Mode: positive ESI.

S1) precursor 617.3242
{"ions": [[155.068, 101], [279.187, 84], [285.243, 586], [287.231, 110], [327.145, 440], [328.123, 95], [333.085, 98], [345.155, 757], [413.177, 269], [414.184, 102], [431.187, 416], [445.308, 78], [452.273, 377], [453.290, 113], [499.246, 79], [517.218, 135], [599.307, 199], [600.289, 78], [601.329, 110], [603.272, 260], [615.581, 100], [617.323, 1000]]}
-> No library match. No formula scored well. Mass differences fit H2O to 599.307. RT = 21.3 min

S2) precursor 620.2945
{"ions": [[155.072, 125, "C8H11O3+"], [241.106, 32], [259.118, 35], [327.145, 741, "C16H23O7+"], [328.146, 124], [345.153, 1000, "C16H25O8+"], [346.156, 256], [347.165, 32], [413.180, 306, "C20H29O9+"], [414.176, 81, "C19H28NO9+"], [431.191, 604, "C20H31O10+ loss of C8H15NO4"], [432.195, 155], [487.268, 34], [499.219, 76, "C24H35O11+ loss of C4H11NO3"], [517.224, 301, "C24H37O12+ loss of C4H9NO2"], [518.230, 105], [603.265, 604, "C28H43O14+ loss of NH3"], [604.266, 220], [605.280, 46], [617.315, 46], [618.329, 41], [620.290, 898, "C28H46NO14+ precursor"]]}
-> Ion formula probably C28H46NO14+. RT = 21.4 min

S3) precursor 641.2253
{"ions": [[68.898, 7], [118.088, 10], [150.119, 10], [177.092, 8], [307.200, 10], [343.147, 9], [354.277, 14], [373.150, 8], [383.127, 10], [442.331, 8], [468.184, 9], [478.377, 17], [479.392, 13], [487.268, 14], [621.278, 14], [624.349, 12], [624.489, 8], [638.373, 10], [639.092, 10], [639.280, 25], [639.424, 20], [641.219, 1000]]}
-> Ion formula probably C28H42KO14+. Another ion of the same compound would help confirm this. RT = 21.4 min

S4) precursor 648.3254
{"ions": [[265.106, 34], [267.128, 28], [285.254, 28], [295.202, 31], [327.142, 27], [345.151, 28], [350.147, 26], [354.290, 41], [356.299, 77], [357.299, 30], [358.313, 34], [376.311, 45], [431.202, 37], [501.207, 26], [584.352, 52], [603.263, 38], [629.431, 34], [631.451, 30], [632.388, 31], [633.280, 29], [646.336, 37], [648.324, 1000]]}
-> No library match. No formula scored well. Mass differences fit C2H7N to 603.263. RT = 21.4 min

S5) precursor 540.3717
{"ions": [[91.047, 15], [105.070, 31], [107.082, 34], [109.100, 24], [119.082, 26], [120.078, 175], [121.088, 26], [297.226, 17], [321.258, 69, "C24H33+"], [337.251, 27], [339.269, 235, "C24H35O+"], [340.271, 69], [354.277, 108], [372.292, 33], [390.298, 24], [394.240, 15], [458.338, 22], [504.346, 1000, "C33H46NO3+ loss of 2 H2O"], [505.351, 351], [506.354, 57], [522.351, 92], [523.361, 32]]}
-> [M+H]+ of C33H49NO5; probably Phe-DCA, CC(CCC(=O)NC(Cc1ccccc1)C(=O)O)C1CCC2C3CCC4CC(O)CCC4(C)C3CC(O)C12C or a near isomer. Class: Steroids and steroid derivatives. RT = 21.4 min

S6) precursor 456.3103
{"ions": [[113.055, 6], [146.084, 6], [299.229, 6], [300.149, 6], [303.198, 8], [308.109, 6], [313.260, 6], [320.147, 12], [340.266, 6], [345.186, 7], [358.299, 18, "C20H40NO4+ loss of C6H3Na"], [359.310, 10], [360.308, 6], [363.259, 7], [396.288, 252, "C24H39NNaO2+ loss of C2H4O2"], [397.285, 51], [398.312, 9], [436.239, 7], [438.307, 10], [441.283, 8], [454.314, 7], [456.308, 1000, "C26H43NNaO4+ precursor"]]}
-> Likely formula C26H43NO4 ([M+Na]+, ion C26H43NNaO4+). Class: Steroids and steroid derivatives. Another ion of the same compound would help confirm this. RT = 21.5 min

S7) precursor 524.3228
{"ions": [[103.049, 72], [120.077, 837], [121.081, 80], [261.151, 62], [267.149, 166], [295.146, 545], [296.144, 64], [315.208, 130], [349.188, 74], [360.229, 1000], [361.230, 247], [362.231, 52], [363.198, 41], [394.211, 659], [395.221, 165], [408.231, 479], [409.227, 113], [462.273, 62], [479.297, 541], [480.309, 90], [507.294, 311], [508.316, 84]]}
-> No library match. No formula scored well. Mass differences fit NH3 to 507.294, CH3NO to 479.297. RT = 21.6 min

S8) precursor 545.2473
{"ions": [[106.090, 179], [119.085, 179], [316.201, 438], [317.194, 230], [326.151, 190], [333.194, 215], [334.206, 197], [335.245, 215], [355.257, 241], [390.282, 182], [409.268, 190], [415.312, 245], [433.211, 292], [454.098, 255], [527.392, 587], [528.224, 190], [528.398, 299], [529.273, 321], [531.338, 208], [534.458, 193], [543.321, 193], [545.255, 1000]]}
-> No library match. No formula scored well. RT = 21.6 min

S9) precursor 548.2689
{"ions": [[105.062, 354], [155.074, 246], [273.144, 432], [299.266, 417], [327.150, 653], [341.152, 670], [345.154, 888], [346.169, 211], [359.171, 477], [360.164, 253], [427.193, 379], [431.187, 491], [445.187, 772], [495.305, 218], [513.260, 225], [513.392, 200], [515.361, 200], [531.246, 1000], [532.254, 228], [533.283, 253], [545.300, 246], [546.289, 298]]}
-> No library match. No formula scored well. RT = 21.7 min

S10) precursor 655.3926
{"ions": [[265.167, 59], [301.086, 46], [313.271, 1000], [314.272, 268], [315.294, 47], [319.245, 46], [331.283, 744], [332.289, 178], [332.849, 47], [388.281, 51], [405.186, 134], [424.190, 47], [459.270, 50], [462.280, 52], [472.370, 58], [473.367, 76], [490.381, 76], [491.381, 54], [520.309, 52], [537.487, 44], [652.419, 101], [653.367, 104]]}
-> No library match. Formula candidates: C35H61O7P2+ 0.19. Mass differences fit C12H20O10 to 331.283. RT = 22.1 min

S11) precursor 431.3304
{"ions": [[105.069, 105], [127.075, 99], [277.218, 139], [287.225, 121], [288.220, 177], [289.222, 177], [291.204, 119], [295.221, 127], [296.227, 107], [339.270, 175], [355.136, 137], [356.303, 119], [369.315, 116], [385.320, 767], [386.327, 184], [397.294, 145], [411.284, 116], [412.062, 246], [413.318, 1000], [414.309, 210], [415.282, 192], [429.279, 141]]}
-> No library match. Formula candidates: C26H43N2O3+ 0.26. Mass differences fit H2O to 413.318, CH2O2 to 385.320. RT = 22.2 min

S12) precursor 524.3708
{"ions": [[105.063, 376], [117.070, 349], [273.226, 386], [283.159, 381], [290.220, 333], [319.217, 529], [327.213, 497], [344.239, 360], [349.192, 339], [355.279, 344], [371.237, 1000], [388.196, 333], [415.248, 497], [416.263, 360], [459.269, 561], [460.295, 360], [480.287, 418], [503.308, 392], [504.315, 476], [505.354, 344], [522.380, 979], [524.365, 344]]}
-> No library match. No formula scored well. RT = 22.2 min

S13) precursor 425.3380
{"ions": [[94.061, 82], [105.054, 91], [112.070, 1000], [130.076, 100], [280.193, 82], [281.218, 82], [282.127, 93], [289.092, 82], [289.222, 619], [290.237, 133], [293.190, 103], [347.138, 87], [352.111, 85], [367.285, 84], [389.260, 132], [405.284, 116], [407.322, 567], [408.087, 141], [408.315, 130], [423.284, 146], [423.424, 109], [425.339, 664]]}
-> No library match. No formula scored well. Low-mass fragments fit 105.054 C4H9O3+. RT = 22.4 min

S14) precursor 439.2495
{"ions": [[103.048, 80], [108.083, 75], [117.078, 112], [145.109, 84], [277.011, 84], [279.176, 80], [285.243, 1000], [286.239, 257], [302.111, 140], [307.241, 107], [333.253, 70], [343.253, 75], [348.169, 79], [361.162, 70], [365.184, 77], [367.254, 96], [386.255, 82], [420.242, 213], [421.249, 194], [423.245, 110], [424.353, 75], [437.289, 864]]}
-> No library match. No formula scored well. Low-mass fragments fit 108.083 C7H10N+. RT = 22.7 min

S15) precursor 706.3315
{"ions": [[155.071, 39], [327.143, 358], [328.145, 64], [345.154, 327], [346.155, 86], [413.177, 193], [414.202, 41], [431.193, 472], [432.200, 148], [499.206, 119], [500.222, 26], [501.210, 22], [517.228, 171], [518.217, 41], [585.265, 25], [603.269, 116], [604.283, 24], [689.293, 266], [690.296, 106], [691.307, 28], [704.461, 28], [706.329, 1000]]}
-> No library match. Formula candidates: C32H52NO16+ 0.10. RT = 22.8 min

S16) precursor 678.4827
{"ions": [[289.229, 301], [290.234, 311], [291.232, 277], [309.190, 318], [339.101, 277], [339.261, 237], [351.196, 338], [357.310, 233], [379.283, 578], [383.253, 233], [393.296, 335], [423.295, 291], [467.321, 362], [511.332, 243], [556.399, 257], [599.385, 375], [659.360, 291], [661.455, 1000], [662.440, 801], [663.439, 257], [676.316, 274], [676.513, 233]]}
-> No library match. No formula scored well. Mass differences fit NH3 to 661.455. RT = 22.9 min

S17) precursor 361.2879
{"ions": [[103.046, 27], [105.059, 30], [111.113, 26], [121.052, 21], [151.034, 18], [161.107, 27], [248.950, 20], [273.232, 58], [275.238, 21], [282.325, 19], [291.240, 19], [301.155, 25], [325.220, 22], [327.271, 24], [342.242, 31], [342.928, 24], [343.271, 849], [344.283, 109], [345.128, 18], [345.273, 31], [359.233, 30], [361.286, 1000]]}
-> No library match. Formula candidates: C22H37N2O2+ 0.26. RT = 23.3 min

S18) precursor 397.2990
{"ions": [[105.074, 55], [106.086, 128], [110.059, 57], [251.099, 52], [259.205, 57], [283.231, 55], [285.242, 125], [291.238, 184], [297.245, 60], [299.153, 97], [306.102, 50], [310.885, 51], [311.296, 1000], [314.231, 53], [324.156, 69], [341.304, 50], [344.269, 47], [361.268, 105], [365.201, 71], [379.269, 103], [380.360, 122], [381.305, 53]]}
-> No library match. No formula scored well. Mass differences fit C3H2O3 to 311.296. Low-mass fragments fit 106.086 C4H12NO2+. RT = 23.3 min

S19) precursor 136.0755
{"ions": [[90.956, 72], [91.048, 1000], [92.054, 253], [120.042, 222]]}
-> Ion formula C8H10NO+; adduct and structure open. Some main peaks are unassigned, so the spectrum may be mixed. RT = 23.5 min

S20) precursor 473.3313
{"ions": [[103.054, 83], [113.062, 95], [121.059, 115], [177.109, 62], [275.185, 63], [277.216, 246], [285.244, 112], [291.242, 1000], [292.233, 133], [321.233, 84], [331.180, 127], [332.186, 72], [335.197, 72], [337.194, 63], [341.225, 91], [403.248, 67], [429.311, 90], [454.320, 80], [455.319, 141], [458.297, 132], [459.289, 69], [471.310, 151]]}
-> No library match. No formula scored well. Mass differences fit H2O to 455.319. Low-mass fragments fit 113.062 C6H9O2+. RT = 23.5 min

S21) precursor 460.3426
{"ions": [[91.046, 87], [107.082, 91], [133.079, 107], [291.235, 1000, "C19H31O2+ loss of C9H15NO2"], [292.241, 212], [303.079, 70], [304.211, 131], [309.255, 125, "C23H33+ loss of C5H13NO4"], [323.193, 76], [324.330, 282, "C21H42NO+ loss of C7H4O3"], [335.255, 323, "C21H35O3+ loss of C7H11NO"], [336.259, 195], [337.258, 93], [338.253, 74], [345.227, 73], [355.268, 315], [361.274, 114, "C23H37O3+ loss of C5H9NO"], [372.299, 115], [380.428, 69], [443.272, 99], [444.301, 111], [458.287, 140]]}
-> Ion formula probably C28H46NO4+. RT = 23.6 min

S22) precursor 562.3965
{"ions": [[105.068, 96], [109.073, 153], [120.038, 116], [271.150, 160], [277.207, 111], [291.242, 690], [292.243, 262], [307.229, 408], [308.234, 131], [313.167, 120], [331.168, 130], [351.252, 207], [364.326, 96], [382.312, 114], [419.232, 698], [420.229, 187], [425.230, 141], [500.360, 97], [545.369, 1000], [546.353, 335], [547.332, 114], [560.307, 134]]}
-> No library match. No formula scored well. Mass differences fit NH3 to 545.369. RT = 23.6 min

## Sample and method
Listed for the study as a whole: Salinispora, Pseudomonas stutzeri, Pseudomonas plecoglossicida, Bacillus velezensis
Instrument: micrOTOF-Q II
Preparation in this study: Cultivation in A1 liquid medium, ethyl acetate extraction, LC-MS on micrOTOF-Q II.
Extract: ethyl acetate
Medium: A1 liquid medium
Material: culture extract
Dataset: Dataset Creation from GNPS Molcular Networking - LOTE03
